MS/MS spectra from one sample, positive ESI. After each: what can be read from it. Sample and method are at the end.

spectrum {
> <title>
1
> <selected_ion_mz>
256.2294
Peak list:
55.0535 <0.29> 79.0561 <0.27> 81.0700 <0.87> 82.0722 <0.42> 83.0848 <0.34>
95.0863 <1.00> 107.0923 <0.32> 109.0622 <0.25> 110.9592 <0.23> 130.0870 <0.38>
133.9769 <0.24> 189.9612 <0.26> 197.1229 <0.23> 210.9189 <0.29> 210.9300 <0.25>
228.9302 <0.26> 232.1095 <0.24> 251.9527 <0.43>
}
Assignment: Small ions: 130.0870 C6H12NO2+, 95.0863 C7H11+, 55.0535 C4H7+. No confident formula. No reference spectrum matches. Eluted at 9.0 min.

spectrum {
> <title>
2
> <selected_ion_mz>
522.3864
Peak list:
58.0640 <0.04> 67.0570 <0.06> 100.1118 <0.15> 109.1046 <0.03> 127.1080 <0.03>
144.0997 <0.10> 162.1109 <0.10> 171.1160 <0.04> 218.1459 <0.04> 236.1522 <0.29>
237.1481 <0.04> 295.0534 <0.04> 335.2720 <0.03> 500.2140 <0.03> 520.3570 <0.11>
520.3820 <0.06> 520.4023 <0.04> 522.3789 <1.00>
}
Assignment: Small ions: 171.1160 C13H15+, 100.1118 C6H14N+. No confident formula. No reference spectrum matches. Eluted at 9.0 min.

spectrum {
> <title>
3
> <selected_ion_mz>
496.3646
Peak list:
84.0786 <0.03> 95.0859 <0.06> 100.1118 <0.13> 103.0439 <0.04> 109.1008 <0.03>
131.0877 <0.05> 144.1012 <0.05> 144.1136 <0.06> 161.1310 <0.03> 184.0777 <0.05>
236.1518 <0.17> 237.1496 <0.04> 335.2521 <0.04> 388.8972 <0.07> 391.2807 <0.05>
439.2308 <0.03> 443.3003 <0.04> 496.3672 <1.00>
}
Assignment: Small ions: 109.1008 C8H13+, 100.1118 C6H14N+, 95.0859 C7H11+. No confident formula. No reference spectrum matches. Eluted at 8.9 min.

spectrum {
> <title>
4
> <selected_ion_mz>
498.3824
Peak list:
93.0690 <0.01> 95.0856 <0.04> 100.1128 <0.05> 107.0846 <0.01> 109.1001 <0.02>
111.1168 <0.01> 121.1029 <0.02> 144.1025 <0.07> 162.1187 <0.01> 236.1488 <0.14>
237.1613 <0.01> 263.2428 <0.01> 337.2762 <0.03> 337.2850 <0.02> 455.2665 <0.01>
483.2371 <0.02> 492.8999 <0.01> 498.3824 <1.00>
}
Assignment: Small ions: 144.1025 C7H14NO2+, 111.1168 C8H15+, 107.0846 C8H11+, 100.1128 C6H14N+, 95.0856 C7H11+, 93.0690 C7H9+. No confident formula. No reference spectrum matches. Eluted at 9.1 min.

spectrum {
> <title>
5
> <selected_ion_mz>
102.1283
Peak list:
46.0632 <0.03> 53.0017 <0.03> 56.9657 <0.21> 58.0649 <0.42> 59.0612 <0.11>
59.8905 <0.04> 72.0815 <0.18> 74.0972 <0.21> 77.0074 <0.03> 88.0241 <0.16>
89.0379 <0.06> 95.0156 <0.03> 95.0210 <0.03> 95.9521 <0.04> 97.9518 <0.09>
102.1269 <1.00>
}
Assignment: Neutral losses: C2H4 to 74.0972. Small ions: 74.0972 C4H12N+, 72.0815 C4H10N+, 58.0649 C3H8N+. No confident formula. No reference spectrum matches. Eluted at 9.1 min.

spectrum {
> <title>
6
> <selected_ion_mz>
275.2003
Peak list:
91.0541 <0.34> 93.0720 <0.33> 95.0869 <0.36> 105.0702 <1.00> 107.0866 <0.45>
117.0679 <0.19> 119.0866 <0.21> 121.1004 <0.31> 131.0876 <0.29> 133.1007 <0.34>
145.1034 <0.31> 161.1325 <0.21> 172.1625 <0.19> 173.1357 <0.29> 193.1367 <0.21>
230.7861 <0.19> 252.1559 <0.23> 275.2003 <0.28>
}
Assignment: Peaks explained: 133.1007 C10H13+, 121.1004 C9H13+, 105.0702 C8H9+, 91.0541 C7H7+. Ion formula C18H27O2+; adduct and structure open. Eluted at 9.0 min.

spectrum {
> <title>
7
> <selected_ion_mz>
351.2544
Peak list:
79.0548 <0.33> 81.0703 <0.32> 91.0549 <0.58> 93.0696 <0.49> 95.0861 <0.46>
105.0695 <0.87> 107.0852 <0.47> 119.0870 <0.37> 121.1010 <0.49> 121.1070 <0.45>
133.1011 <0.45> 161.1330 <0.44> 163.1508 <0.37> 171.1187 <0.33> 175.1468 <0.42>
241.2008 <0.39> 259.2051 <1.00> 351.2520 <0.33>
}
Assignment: A weak lead: MG 18:4, C21H34O4, [M+H]+. Eluted at 9.1 min.

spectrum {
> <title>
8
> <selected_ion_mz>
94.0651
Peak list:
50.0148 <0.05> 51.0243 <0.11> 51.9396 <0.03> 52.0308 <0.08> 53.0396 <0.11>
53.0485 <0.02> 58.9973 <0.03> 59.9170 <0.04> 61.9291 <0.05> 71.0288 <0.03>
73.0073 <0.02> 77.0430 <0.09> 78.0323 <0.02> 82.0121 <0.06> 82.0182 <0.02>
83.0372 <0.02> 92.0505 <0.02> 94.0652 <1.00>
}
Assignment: Ion formula C6H8N+; adduct and structure open. Eluted at 9.0 min.

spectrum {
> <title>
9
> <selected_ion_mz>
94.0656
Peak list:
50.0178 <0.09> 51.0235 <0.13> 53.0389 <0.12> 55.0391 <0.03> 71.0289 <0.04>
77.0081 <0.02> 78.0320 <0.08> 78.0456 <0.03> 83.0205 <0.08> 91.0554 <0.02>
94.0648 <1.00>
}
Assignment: Small ions: 53.0389 C4H5+, 51.0235 C4H3+. No confident formula. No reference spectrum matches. Eluted at 8.9 min.

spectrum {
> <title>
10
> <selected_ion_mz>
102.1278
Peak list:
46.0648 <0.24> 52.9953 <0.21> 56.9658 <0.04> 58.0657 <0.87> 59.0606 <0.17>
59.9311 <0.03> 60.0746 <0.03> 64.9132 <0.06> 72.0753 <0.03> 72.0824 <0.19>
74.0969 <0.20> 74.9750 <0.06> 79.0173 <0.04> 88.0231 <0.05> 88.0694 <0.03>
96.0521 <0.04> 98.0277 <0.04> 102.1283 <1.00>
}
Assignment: Neutral losses: C2H4 to 74.0969, C4H8 to 46.0648. Tentatively Triethylamine, CCN(CC)CC (C6H15N, [M+H]+). Likely class: Organonitrogen compounds. This scan alone may not settle the call. Eluted at 9.1 min.
Candidates for C6H15N [M+H]+, with the chance of each: 0.63 Triethylamine, CCN(CC)CC | 0.37 not listed

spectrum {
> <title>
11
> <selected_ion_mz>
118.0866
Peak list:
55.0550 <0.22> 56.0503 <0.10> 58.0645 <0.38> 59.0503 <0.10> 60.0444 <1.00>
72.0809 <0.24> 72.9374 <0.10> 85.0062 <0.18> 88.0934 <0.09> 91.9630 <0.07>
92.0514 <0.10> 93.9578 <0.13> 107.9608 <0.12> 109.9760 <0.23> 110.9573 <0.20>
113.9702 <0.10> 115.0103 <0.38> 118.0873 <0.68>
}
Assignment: Neutral losses: CH2O2 to 72.0809. Main product ions: 60.0444 C2H6NO+, 58.0645 C3H8N+. Tentative composition C5H12NO2+. Eluted at 9.0 min.

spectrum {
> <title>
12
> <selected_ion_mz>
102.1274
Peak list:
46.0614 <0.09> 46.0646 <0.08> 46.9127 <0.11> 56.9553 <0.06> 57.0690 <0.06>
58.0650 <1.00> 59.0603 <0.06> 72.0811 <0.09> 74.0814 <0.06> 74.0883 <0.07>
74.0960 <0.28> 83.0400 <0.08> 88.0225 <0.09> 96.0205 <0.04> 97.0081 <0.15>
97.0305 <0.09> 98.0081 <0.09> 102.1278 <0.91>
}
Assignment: Neutral losses: C2H4 to 74.0960. Tentatively Triethylamine, CCN(CC)CC (C6H15N, [M+H]+). This scan alone may not settle the call. Eluted at 9.1 min.
Candidates for C6H15N [M+H]+, with the chance of each: 0.63 Triethylamine, CCN(CC)CC | 0.37 not listed

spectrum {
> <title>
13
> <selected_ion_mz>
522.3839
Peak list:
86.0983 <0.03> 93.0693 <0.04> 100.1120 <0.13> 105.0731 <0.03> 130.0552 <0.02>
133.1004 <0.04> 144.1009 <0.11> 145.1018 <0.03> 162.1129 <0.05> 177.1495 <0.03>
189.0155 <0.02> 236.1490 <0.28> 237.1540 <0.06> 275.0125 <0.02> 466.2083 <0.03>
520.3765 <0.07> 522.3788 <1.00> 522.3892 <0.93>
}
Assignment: Small ions: 162.1129 C7H16NO3+, 133.1004 C10H13+, 100.1120 C6H14N+, 93.0693 C7H9+. No confident formula. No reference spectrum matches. Eluted at 9.0 min.

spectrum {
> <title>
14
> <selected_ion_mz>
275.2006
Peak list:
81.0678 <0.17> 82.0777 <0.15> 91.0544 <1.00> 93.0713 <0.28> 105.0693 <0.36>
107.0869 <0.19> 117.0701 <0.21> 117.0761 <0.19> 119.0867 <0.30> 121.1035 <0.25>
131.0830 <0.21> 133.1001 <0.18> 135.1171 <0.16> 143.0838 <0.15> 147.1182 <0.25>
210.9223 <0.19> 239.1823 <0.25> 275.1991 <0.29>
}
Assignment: Fragments: 135.1171 C10H15+, 117.0701 C9H9+, 105.0693 C8H9+, 91.0544 C7H7+. Ion formula C18H27O2+; adduct and structure open. Eluted at 9.0 min.

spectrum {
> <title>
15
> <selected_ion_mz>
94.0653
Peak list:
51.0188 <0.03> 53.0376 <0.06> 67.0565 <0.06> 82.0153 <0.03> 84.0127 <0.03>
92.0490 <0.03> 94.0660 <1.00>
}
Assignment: Ion formula C6H8N+; adduct and structure open. Eluted at 9.0 min.

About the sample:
Organism or sample type: Dictyotales
Mass spectrometer: UHPLC-ESI-MS qTof
Preparation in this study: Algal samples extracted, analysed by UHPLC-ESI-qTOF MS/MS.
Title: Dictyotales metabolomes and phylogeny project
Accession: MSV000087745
